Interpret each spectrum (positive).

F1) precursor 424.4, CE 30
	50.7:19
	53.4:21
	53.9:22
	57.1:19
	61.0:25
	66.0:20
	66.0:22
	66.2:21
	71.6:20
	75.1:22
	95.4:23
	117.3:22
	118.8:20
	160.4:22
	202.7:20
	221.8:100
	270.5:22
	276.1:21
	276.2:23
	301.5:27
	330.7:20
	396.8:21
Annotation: The ion is C22H50NO6+. This scan alone may not settle the call. tR 1154 s.

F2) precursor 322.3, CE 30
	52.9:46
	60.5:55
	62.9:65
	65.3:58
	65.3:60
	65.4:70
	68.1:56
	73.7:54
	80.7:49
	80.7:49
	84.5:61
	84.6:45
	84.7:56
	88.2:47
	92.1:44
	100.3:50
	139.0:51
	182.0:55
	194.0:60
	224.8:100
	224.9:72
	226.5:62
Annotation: The ion is C17H40NO4+. This scan alone may not settle the call. tR 1154 s.

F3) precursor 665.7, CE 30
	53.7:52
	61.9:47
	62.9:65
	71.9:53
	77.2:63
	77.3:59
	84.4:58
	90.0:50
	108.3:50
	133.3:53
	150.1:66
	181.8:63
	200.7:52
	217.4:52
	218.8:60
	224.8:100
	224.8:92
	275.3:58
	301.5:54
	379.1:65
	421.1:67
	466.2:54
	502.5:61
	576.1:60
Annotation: Best ion formula, uncertain: C42H85N2O3+. This scan alone may not settle the call. tR 1155 s.

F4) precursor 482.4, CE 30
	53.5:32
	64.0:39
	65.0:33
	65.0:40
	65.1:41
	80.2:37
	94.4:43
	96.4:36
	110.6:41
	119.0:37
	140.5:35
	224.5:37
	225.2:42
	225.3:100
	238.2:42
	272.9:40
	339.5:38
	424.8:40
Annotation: The ion is C25H56NO7+. This scan alone may not settle the call. tR 1156 s.

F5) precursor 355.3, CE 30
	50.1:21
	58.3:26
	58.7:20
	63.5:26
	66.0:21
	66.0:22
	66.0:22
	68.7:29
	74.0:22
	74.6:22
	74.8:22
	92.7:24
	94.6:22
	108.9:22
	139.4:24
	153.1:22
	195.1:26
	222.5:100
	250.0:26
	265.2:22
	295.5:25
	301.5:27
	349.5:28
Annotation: The ion is C19H40NaO4+. This ion alone may not settle the call. tR 1157 s.

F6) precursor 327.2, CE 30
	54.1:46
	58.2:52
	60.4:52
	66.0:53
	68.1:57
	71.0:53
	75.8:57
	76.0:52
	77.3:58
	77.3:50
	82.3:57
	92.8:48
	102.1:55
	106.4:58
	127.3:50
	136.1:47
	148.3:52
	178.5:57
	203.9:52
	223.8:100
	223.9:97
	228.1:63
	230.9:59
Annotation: The ion is C17H36NaO4+. This ion alone may not settle the call. tR 1157 s.

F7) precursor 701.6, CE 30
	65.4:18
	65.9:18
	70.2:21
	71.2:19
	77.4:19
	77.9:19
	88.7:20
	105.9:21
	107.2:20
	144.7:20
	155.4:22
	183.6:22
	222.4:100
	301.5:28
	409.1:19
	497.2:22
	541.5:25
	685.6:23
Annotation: Best ion formula, uncertain: C42H82N2NaO4+. This ion alone may not settle the call. tR 1158 s.

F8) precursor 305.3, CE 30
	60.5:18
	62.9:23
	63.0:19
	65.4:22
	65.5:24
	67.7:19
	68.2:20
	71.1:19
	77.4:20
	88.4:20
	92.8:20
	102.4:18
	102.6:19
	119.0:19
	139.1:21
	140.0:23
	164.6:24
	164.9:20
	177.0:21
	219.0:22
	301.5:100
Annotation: The ion is C17H37O4+. This scan alone may not settle the call. tR 1159 s.

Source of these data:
Acquired on: Thermo Q Exactive HF-X Orbitrap
Run type: pooled QC
Method: reversed phase C30, polarity switching
Sample: sec fraction: QC Pool; material: Blood (plasma); chromatography: Reversed phase; Thermo Accucore C30 (150 x 2.1 mm, 2.6 µm); sample source: Plasma VLDL Fraction
Data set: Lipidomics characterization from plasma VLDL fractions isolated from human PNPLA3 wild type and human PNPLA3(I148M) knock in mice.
